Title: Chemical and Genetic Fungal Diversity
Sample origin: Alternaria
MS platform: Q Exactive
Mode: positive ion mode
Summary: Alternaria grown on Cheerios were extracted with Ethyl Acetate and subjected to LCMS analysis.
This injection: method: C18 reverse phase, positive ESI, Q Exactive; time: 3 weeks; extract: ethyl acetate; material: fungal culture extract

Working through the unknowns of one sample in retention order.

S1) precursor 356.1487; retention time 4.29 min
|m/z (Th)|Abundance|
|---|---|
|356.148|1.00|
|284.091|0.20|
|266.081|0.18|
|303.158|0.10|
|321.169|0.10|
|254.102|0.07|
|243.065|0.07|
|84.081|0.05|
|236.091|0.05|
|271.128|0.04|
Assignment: Ion C20H22NO5+, likely [M+H]+ of C20H21NO5; structure open. Estimated probability 0.80.
Assigned peaks: 84.081: C5H10N+; 236.091: C12H14NO4+ loss of C8H8O; 243.065: C14H11O4+ loss of C6H11NO; 254.102: C12H16NO5+ loss of C8H6; 266.081: C16H12NO3+ loss of C4H10O2; 284.091: C16H14NO4+ loss of C4H8O; 356.148: C20H22NO5+ precursor

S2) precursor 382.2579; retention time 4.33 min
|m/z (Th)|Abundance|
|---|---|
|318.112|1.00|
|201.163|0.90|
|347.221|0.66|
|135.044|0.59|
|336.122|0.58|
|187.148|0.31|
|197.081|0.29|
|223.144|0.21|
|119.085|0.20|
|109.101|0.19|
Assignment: Ion C21H36NO5+, likely [M+NH4]+ of C21H32O5; structure open. Estimated probability 0.96.
Assigned peaks: 109.101: C8H13+; 119.085: C9H11+; 135.044: C8H7O2+; 187.148: C14H19+ loss of C7H17NO5; 197.081: C10H13O4+ loss of C11H23NO; 201.163: C15H21+ loss of C6H15NO5; 347.221: C21H31O4+ loss of H2O + NH3

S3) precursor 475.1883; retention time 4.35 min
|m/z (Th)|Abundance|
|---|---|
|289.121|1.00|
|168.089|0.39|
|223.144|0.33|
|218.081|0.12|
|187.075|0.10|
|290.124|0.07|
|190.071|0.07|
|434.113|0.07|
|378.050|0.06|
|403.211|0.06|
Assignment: Formula candidates: C24H31N2O6S+ (80% of fragment height).
